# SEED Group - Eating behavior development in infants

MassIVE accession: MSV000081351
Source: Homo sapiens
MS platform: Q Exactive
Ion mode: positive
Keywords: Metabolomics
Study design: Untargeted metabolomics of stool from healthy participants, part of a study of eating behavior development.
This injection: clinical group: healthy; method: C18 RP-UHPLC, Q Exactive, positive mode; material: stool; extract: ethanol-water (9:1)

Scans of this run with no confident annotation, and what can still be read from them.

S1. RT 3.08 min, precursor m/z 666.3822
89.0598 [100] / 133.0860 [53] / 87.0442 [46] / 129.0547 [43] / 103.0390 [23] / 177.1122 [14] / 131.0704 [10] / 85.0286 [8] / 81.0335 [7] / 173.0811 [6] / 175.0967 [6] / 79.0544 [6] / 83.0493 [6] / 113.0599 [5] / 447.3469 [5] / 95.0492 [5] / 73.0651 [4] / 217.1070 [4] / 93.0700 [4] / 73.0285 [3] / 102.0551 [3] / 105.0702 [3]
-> Small ions: 131.0704 C6H11O3+, 129.0547 C6H9O3+, 113.0599 C6H9O2+, 103.0390 C4H7O3+, 89.0598 C4H9O2+, 87.0442 C4H7O2+, 85.0286 C4H5O2+, 83.0493 C5H7O+, 81.0335 C5H5O+, 79.0544 C6H7+. Often a marker: 89.0598 (polyethylene glycol unit); isomers are possible. Candidate ion formulas, none certain: C35H56NO11+ 0.16.

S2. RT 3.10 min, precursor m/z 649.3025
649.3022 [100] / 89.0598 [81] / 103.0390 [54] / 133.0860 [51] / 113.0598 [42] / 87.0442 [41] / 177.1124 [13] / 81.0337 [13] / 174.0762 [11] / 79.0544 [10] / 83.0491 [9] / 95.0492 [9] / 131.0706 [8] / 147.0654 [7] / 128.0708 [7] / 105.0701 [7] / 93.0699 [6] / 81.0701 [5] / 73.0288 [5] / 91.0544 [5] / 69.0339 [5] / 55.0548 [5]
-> Small ions: 174.0762 C7H12NO4+, 147.0654 C6H11O4+, 131.0706 C6H11O3+, 128.0708 C6H10NO2+, 113.0598 C6H9O2+, 105.0701 C8H9+, 103.0390 C4H7O3+, 95.0492 C6H7O+, 93.0699 C7H9+, 91.0544 C7H7+, 89.0598 C4H9O2+, 87.0442 C4H7O2+, 83.0491 C5H7O+, 81.0701 C6H9+, 81.0337 C5H5O+, 79.0544 C6H7+, 73.0288 C3H5O2+, 69.0339 C4H5O+, 55.0548 C4H7+. Often a marker: 89.0598 (polyethylene glycol unit); isomers are possible. Candidate ion formulas, none certain: C25H49N2O17+ 0.21.

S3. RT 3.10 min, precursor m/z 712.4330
87.0442 [100] <C4H7O2+> / 89.0598 [59] <C4H9O2+> / 133.0860 [31] / 113.0597 [22] <C6H9O2+> / 81.0336 [13] <C5H5O+> / 131.0704 [11] <C6H11O3+> / 83.0492 [10] <C5H7O+> / 95.0491 [8] <C6H7O+> / 79.0545 [8] <C6H7+> / 73.0288 [6] <C3H5O2+> / 91.0544 [6] <C7H7+> / 93.0699 [6] <C7H9+> / 177.1122 [6] <C8H17O4+> / 81.0700 [6] <C6H9+> / 105.0701 [5] <C8H9+> / 97.0648 [5] <C6H9O+> / 131.0854 [5] <C10H11+> / 73.0651 [5] <C4H9O+> / 117.0910 [5] <C6H13O2+> / 67.0547 [4] <C5H7+> / 95.0855 [4] / 69.0338 [4]
-> Best ion formula, uncertain: C30H66NO17+. Another ion of the same compound would help confirm this. Estimated probability 0.78.
